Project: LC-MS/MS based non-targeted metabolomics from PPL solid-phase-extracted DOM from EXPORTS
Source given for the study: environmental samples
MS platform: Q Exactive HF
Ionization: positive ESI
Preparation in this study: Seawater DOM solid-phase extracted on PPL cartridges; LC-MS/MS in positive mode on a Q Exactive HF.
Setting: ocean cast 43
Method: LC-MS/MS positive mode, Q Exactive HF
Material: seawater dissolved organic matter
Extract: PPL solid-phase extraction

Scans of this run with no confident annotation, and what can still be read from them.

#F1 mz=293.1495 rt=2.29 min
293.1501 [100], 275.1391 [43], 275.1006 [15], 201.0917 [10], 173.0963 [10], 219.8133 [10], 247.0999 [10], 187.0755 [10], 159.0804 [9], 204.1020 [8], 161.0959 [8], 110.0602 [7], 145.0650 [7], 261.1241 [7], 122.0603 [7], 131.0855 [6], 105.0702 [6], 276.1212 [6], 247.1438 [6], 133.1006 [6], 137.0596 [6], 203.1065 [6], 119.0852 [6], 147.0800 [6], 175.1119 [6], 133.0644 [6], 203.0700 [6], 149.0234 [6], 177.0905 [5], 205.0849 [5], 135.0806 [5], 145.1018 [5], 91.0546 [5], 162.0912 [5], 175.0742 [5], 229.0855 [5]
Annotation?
C15H21N2O4+; most likely C15H20N2O4 as [M+H]+. No structure assigned.
Candidates for C15H20N2O4 [M+H]+, with the chance of each: Epiderstatin, CC1CC(C)C(O)=NC1=CC(=O)CC1CC(=O)N=C(O)C1: 0.15; none of these: 0.85
Peak formulas, by exact mass: 293.1501 C15H21N2O4+ (precursor); 275.1391 C15H19N2O3+ (loss of H2O); 261.1241 C14H17N2O3+ (loss of CH4O); 204.1020 C12H14NO2+ (loss of C3H7NO2); 203.1065 C13H15O2+ (loss of C2H6N2O2); 203.0700 C12H11O3+ (loss of C3H10N2O); 201.0917 C13H13O2+ (loss of C2H8N2O2); 187.0755 C12H11O2+ (loss of C3H10N2O2); 175.1119 C12H15O+ (loss of C3H6N2O3); 173.0963 C12H13O+ (loss of C3H8N2O3); 162.0912 C10H12NO+ (loss of C5H9NO3); 161.0959 C11H13O+ (loss of C4H8N2O3); 159.0804 C11H11O+ (loss of C4H10N2O3); 149.0234 C8H5O3+ (loss of C7H16N2O); 147.0800 C10H11O+ (loss of C5H10N2O3); 145.1018 C11H13+ (loss of C4H8N2O4); 145.0650 C10H9O+ (loss of C5H12N2O3); 137.0596 C8H9O2+ (loss of C7H12N2O2); 135.0806 C9H11O+ (loss of C6H10N2O3); 133.1006 C10H13+ (loss of C5H8N2O4); 133.0644 C9H9O+ (loss of C6H12N2O3); 131.0855 C10H11+ (loss of C5H10N2O4); 122.0603 C7H8NO+ (loss of C8H13NO3); 119.0852 C9H11+ (loss of C6H10N2O4); 110.0602 C6H8NO+ (loss of C9H13NO3); 105.0702 C8H9+ (loss of C7H12N2O4); 91.0546 C7H7+

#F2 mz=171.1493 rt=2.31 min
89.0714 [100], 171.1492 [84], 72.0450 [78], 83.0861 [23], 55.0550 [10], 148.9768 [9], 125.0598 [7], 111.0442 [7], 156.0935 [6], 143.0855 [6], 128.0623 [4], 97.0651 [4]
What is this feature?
C9H19N2O+; most likely C9H18N2O as [M+H]+. No structure assigned.
Candidates for C9H18N2O [M+H]+, with the chance of each: 3-Cyclohexyl-1,1-dimethylurea, CN(C)C(=O)NC1CCCCC1: 0.14; none of these: 0.86
Peak formulas, by exact mass: 171.1492 C9H19N2O+ (precursor); 97.0651 C6H9O+ (loss of C3H10N2); 89.0714 C3H9N2O+ (loss of C6H10); 83.0861 C6H11+ (loss of C3H8N2O); 72.0450 C3H6NO+ (loss of C6H13N); 55.0550 C4H7+ (loss of C5H12N2O)

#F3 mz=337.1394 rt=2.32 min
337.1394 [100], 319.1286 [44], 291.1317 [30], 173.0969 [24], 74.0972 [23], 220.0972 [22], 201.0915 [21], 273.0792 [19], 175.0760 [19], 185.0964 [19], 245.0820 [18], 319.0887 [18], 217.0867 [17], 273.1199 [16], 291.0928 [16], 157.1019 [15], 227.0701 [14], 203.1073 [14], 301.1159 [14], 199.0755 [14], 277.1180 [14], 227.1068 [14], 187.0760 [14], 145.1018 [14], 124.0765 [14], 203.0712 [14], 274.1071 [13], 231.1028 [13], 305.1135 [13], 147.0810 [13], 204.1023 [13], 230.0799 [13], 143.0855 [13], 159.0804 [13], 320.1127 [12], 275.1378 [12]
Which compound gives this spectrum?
Tentative composition C16H21N2O6+. A better scan would help confirm this.
Peak formulas, by exact mass: 337.1394 C16H21N2O6+ (precursor); 305.1135 C15H17N2O5+ (loss of CH4O); 245.0820 C14H13O4+ (loss of C2H8N2O2); 231.1028 C14H15O3+ (loss of C2H6N2O3); 230.0799 C10H14O6+•; 227.1068 C15H15O2+ (loss of CH6N2O4); 227.0701 C14H11O3+ (loss of C2H10N2O3); 220.0972 C12H14NO3+ (loss of C4H7NO3); 217.0867 C13H13O3+ (loss of C3H8N2O3); 204.1023 C12H14NO2+ (loss of C4H7NO4); 203.1073 C13H15O2+ (loss of C3H6N2O4); 203.0712 C12H11O3+ (loss of C4H10N2O3); 201.0915 C13H13O2+ (loss of C3H8N2O4); 199.0755 C13H11O2+ (loss of C3H10N2O4); 187.0760 C12H11O2+ (loss of C4H10N2O4); 185.0964 C13H13O+ (loss of C3H8N2O5); 175.0760 C11H11O2+ (loss of C5H10N2O4); 173.0969 C12H13O+ (loss of C4H8N2O5); 159.0804 C11H11O+ (loss of C5H10N2O5); 157.1019 C12H13+ (loss of C4H8N2O6); 147.0810 C10H11O+ (loss of C6H10N2O5); 145.1018 C11H13+ (loss of C5H8N2O6); 143.0855 C11H11+ (loss of C5H10N2O6); 124.0765 C7H10NO+; 74.0972 C4H12N+
